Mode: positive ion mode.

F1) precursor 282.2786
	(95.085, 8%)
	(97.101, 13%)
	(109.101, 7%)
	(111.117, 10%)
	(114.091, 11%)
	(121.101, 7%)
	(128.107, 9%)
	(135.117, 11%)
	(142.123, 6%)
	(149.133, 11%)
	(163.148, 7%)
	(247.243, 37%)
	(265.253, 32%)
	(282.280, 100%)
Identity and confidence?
Tentatively the lipid FA 18:1 amide (C18H35NO, [M+H]+). Confidence 0.61. Eluted at 4203 s.
Fragment ions: m/z 95.085 C7H11+ | m/z 97.101 C7H13+ | m/z 109.101 C8H13+ | m/z 111.117 C8H15+ | m/z 114.091 C6H12NO+ | m/z 121.101 C9H13+ | m/z 128.107 C7H14NO+ | m/z 135.117 C10H15+ | m/z 142.123 C8H16NO+ | m/z 149.133 C11H17+ | m/z 247.243 C18H31+ (H2O + NH3 lost) | m/z 265.253 C18H33O+ (NH3 lost) | m/z 282.280 C18H36NO+ (precursor)

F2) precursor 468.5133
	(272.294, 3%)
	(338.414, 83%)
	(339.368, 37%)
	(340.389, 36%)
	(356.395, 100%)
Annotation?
Composition C31H66NO+; not identified further. This scan alone may not settle the call. Much of the strong signal is not assigned to this ion. Eluted at 4204 s.

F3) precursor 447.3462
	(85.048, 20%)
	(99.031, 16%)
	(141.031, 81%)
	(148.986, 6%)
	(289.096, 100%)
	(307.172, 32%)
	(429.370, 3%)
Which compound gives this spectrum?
Ion formula probably C28H47O4+. This scan alone may not settle the call. Much of the strong signal is not assigned to this ion. Eluted at 4212 s.

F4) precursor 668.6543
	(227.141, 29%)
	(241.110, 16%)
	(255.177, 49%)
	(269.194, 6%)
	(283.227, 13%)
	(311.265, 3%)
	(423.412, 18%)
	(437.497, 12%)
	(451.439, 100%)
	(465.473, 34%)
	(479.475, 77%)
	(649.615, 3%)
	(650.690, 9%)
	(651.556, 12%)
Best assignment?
Ion formula probably C42H86NO4+. Eluted at 4215 s.

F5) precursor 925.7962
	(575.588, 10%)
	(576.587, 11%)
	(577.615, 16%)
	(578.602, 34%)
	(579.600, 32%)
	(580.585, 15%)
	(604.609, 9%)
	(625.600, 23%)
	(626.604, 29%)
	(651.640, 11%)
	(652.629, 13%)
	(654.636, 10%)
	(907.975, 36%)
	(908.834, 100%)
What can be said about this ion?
Ion formula probably C58H105N2O6+. This ion alone may not settle the call. Eluted at 4216 s.

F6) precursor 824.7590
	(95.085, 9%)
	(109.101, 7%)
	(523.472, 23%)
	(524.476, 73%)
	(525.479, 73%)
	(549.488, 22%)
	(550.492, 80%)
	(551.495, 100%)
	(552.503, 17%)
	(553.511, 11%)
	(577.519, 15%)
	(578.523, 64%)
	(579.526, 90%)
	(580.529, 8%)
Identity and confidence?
Low-mass fragments fit 109.101 C8H13+, 95.085 C7H11+. Eluted at 4220 s.

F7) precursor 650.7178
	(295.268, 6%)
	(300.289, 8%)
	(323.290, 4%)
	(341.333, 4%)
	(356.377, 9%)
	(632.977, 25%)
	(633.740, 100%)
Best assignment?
Reads as inorganic or metal-containing ion. This scan alone may not settle the call. Confidence 0.78. Eluted at 4223 s.

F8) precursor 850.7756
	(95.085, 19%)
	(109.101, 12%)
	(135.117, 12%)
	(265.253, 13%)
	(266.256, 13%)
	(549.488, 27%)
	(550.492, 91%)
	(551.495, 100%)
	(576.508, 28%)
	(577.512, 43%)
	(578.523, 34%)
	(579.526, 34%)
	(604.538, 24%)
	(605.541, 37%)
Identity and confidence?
Ion formula probably C53H102NO6+. What was isolated is the M+2 isotope of that ion. Eluted at 4224 s.

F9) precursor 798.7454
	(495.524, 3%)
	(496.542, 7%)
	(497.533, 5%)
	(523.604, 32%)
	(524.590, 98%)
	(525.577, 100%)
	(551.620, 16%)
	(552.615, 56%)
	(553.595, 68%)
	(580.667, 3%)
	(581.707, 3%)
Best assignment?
Ion formula probably C49H98NO6+. What was isolated is the M+2 isotope of that ion. Eluted at 4226 s.

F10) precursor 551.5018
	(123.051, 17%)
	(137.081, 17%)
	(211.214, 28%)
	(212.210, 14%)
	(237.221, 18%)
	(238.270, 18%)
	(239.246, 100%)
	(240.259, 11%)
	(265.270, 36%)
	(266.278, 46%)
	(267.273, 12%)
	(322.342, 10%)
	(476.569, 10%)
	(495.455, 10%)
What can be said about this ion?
Ion formula probably C35H67O4+. This scan alone may not settle the call. Eluted at 4227 s.

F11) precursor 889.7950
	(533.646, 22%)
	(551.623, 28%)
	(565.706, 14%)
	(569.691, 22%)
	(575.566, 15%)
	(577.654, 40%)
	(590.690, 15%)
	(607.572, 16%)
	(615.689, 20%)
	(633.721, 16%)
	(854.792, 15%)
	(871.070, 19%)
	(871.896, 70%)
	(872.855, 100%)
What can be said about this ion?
Ion formula probably C55H105N2O6+. This ion alone may not settle the call. Eluted at 4229 s.

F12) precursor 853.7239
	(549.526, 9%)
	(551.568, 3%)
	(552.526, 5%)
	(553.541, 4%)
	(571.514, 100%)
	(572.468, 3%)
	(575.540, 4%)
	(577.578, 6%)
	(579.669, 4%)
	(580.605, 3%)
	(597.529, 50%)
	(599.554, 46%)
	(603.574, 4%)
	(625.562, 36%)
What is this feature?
Composition C53H98NaO6+; not identified further. This scan alone may not settle the call. Eluted at 4230 s.

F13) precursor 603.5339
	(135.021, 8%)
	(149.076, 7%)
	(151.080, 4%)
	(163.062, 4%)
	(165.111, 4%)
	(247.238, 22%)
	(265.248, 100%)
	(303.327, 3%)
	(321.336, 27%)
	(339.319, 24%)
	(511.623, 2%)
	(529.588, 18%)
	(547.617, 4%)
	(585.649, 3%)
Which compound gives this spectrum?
Composition C39H71O4+; not identified further. This scan alone may not settle the call. Eluted at 4230 s.

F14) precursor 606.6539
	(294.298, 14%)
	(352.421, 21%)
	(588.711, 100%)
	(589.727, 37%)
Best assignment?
Reads as inorganic or metal-containing ion. Confidence 0.65. Eluted at 4231 s.

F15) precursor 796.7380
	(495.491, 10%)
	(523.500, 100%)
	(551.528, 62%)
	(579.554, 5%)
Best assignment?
Ion formula probably C49H98NO6+. Eluted at 4233 s.

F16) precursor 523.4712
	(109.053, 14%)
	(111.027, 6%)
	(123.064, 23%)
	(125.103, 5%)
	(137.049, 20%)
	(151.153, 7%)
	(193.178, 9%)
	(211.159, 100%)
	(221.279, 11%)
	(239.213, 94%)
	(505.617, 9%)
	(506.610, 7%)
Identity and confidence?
Composition C33H63O4+; not identified further. This scan alone may not settle the call. Eluted at 4233 s.

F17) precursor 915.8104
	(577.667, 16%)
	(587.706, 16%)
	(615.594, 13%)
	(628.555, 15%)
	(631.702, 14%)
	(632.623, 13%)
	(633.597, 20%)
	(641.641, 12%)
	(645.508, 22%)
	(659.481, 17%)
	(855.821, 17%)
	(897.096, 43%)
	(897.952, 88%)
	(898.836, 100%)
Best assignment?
Ion formula probably C57H107N2O6+. This ion alone may not settle the call. Eluted at 4234 s.

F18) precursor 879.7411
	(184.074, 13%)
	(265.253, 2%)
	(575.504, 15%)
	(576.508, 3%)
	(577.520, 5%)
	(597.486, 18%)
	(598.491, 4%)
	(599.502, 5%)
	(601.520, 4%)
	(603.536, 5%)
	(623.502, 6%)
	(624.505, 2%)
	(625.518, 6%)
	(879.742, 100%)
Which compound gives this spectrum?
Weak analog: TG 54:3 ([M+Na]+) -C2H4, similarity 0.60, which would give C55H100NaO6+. Eluted at 4236 s.

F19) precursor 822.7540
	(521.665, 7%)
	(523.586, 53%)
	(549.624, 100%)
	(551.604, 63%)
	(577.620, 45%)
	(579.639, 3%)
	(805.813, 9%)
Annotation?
Ion formula probably C51H100NO6+. This scan alone may not settle the call. Eluted at 4238 s.

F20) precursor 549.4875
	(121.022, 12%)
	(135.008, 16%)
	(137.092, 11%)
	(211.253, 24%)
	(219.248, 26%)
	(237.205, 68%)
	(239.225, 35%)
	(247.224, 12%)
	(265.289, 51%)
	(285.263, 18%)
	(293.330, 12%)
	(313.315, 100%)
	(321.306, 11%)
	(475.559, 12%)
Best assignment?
Composition C35H65O4+; not identified further. This scan alone may not settle the call. Eluted at 4238 s.

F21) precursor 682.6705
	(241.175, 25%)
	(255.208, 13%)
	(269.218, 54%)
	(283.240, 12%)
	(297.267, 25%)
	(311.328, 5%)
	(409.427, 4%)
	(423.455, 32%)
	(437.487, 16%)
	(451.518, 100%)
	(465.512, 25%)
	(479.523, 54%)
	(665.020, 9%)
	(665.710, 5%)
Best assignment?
Ion formula probably C43H88NO4+. Much of the strong signal is not assigned to this ion. Eluted at 4240 s.

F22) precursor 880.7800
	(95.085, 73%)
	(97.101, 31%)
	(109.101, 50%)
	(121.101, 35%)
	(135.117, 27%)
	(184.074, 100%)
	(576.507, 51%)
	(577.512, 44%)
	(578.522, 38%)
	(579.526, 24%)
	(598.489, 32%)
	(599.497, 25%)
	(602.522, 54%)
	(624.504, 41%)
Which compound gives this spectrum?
Low-mass fragments fit 135.117 C10H15+, 121.101 C9H13+, 109.101 C8H13+, 97.101 C7H13+, 95.085 C7H11+. Eluted at 4244 s.

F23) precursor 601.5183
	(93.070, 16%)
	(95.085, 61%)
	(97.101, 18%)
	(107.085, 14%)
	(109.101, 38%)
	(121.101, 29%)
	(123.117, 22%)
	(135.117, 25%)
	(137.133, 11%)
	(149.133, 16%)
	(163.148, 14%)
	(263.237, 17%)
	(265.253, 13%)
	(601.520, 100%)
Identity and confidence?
Ion formula probably C39H69O4+. Confidence 0.85. Eluted at 4245 s.
Fragment ions: m/z 93.070 C7H9+ | m/z 95.085 C7H11+ | m/z 97.101 C7H13+ | m/z 107.085 C8H11+ | m/z 109.101 C8H13+ | m/z 121.101 C9H13+ | m/z 123.117 C9H15+ | m/z 135.117 C10H15+ | m/z 137.133 C10H17+ | m/z 149.133 C11H17+ | m/z 163.148 C12H19+ | m/z 263.237 C18H31O+ | m/z 265.253 C18H33O+ | m/z 601.520 C39H69O4+ (precursor)

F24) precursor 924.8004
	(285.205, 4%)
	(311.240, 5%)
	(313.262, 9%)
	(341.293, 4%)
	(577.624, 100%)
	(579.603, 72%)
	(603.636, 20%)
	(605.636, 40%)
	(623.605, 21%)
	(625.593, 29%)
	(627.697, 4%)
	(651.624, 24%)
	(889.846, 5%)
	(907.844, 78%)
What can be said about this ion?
Ion formula probably C59H106NO6+. Eluted at 4248 s.

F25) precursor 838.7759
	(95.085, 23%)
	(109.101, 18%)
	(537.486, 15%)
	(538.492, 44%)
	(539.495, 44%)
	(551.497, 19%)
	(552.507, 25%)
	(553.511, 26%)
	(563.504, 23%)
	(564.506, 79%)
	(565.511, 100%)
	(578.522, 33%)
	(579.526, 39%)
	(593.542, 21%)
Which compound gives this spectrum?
Ion formula probably C52H102NO6+. What was isolated is the M+2 isotope of that ion. Eluted at 4248 s.

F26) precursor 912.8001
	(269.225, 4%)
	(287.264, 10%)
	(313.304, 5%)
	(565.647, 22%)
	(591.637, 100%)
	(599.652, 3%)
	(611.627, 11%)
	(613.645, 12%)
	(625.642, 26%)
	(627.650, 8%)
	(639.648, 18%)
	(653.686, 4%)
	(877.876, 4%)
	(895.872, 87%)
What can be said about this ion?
Ion formula probably C58H106NO6+. Eluted at 4250 s.

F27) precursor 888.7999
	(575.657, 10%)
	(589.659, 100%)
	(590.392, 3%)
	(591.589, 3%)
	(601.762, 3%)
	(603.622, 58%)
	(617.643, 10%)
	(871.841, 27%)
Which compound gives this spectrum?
Composition C56H106NO6+; not identified further. This scan alone may not settle the call. Eluted at 4251 s.

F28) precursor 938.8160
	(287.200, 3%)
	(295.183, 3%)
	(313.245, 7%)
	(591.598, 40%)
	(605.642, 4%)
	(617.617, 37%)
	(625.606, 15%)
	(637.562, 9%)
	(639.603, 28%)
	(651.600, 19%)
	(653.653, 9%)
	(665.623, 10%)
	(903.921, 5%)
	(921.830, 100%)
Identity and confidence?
Ion formula probably C60H108NO6+. Eluted at 4252 s.

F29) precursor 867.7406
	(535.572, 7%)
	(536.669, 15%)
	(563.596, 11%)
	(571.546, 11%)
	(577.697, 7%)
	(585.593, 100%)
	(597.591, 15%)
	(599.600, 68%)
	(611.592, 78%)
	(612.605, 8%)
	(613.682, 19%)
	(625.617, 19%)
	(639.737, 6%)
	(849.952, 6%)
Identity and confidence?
C54H100NaO6+; most likely C54H100O6 as [M+Na]+. No structure assigned. This scan alone may not settle the call. Confidence 0.91. Eluted at 4257 s.
Fragment ions: m/z 571.546 C39H71O2+ | m/z 585.593 C39H78NaO+ | m/z 599.600 C38H79O4+

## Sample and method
Species: Homo sapiens
MS platform: LTQ Orbitrap Velos
Time: 18 hours
Method: lipidomics, positive mode
Treatment: MERS-CoV delta16 mutant infection
Material: Calu-3 2B4 cells
Study: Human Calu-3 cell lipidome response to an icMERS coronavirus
